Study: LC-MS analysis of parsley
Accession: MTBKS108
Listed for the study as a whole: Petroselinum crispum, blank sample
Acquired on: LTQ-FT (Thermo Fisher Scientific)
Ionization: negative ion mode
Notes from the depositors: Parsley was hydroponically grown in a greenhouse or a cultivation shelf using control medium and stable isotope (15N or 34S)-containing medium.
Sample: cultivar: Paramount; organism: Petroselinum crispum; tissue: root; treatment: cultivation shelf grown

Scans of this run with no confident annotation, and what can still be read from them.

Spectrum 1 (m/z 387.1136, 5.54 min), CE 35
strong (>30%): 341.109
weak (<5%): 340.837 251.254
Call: Tentative composition C13H23O13-. Estimated probability 0.89.
Annotated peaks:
  m/z 341.109 C12H21O11- (loss of CH2O2)

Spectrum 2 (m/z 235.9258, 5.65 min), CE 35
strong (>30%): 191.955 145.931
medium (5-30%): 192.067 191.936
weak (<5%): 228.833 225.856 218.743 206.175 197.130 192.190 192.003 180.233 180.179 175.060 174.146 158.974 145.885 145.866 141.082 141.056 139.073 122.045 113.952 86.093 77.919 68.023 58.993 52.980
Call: Likely inorganic or metal-containing ion. A better scan would help confirm this. Estimated probability 0.78.

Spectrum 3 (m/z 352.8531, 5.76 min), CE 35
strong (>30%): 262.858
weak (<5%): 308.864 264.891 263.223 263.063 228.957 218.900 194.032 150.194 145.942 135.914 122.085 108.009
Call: Likely inorganic or metal-containing ion. A better scan would help confirm this. Estimated probability 0.78.

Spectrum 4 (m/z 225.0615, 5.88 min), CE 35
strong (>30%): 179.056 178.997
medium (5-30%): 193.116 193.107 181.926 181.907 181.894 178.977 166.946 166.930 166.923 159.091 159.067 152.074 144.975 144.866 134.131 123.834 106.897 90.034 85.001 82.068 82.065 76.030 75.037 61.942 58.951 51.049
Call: Ion formula C7H13O8-; adduct and structure open. Much of the strong signal is not assigned to this ion.

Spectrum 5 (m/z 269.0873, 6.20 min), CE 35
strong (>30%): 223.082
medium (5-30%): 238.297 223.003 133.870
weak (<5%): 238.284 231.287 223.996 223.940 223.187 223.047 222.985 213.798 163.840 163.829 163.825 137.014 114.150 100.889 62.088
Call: Tentative composition C9H17O9-. Estimated probability 0.68.
Annotated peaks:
  m/z 223.082 C8H15O7- (loss of CH2O2)

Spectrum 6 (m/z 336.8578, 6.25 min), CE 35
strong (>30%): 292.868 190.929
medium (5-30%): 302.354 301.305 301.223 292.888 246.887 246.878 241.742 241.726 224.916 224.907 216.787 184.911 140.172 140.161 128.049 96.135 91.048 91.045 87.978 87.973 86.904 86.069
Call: Likely inorganic or metal-containing ion. Estimated probability 0.65.

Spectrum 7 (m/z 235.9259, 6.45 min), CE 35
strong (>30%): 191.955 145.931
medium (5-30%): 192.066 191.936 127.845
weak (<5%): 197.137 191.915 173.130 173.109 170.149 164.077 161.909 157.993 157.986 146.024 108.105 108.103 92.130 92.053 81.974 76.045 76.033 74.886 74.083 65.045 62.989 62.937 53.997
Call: Likely inorganic or metal-containing ion. A better scan would help confirm this. Estimated probability 0.78.

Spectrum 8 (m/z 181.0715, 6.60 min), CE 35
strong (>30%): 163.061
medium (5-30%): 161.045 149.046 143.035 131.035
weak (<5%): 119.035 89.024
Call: [M-H]- of C6H14O6; probably Mannitol, OCC(O)C(O)C(O)C(O)CO or a near isomer. Class: Organooxygen compounds. Estimated probability 0.89.
Annotated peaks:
  m/z 131.035 C5H7O4- (loss of CH6O2)
  m/z 149.046 C5H9O5- (loss of CH4O)
  m/z 163.061 C6H11O5- (loss of H2O)
Candidates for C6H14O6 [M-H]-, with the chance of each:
  0.89 Mannitol, OCC(O)C(O)C(O)C(O)CO
  0.11 other

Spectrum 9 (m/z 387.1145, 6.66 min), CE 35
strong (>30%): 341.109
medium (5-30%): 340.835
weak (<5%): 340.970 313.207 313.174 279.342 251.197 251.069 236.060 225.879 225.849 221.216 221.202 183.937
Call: Tentative composition C13H23O13-. Estimated probability 0.66.
Annotated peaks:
  m/z 341.109 C12H21O11- (loss of CH2O2)

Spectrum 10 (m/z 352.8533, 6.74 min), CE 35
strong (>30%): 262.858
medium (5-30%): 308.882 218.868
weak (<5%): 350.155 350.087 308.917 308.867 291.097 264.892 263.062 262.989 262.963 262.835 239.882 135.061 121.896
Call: Likely inorganic or metal-containing ion. A better scan would help confirm this. Estimated probability 0.78.

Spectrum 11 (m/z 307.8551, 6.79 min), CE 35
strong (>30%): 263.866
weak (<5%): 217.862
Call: Likely inorganic or metal-containing ion. A better scan would help confirm this. Estimated probability 0.78.

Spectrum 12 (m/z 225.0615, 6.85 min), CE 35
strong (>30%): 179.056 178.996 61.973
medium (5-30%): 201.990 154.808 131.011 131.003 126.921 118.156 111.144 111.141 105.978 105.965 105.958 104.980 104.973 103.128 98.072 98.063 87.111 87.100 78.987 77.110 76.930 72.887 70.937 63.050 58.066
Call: Tentative composition C7H13O8-. Much of the strong signal is not assigned to this ion.

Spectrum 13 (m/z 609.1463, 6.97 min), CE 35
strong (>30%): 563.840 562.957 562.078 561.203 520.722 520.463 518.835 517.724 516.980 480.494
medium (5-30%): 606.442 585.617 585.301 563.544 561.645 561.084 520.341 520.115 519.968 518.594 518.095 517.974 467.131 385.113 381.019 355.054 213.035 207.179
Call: Ion formula C27H29O16-; adduct and structure open. Much of the strong signal is not assigned to this ion.

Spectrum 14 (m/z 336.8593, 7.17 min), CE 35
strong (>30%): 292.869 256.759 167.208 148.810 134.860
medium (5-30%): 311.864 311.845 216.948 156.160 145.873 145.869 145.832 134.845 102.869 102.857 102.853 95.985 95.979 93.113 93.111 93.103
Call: Likely inorganic or metal-containing ion. Estimated probability 0.65.

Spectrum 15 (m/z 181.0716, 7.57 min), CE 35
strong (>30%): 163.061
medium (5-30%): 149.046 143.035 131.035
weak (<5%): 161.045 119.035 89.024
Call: [M-H]- of C6H14O6; probably Mannitol, OCC(O)C(O)C(O)C(O)CO or a near isomer. Class: Organooxygen compounds. Estimated probability 0.89.
Annotated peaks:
  m/z 131.035 C5H7O4- (loss of CH6O2)
  m/z 149.046 C5H9O5- (loss of CH4O)
  m/z 163.061 C6H11O5- (loss of H2O)
Candidates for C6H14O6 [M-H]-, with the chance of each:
  0.89 Mannitol, OCC(O)C(O)C(O)C(O)CO
  0.11 other

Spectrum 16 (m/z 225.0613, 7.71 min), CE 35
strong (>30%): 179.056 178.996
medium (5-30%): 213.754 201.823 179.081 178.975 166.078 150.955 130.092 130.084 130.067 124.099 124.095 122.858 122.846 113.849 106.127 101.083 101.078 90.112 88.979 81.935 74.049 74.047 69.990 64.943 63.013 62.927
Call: Ion formula C7H13O8-; adduct and structure open. Much of the strong signal is not assigned to this ion.

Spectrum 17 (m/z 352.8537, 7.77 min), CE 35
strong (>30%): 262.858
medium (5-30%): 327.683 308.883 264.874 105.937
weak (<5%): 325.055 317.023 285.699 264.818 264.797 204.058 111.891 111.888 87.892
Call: Likely inorganic or metal-containing ion. Estimated probability 0.65.

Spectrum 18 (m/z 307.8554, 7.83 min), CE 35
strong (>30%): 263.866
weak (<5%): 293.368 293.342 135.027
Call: Likely inorganic or metal-containing ion. Estimated probability 0.65.

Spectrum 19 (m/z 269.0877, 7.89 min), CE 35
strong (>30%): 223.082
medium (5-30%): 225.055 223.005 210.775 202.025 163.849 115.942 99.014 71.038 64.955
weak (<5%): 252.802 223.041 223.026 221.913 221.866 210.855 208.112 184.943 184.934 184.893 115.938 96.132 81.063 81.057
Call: Tentative composition C9H17O9-. Another ion of the same compound would help confirm this. Estimated probability 0.89.
Annotated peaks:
  m/z 223.082 C8H15O7- (loss of CH2O2)
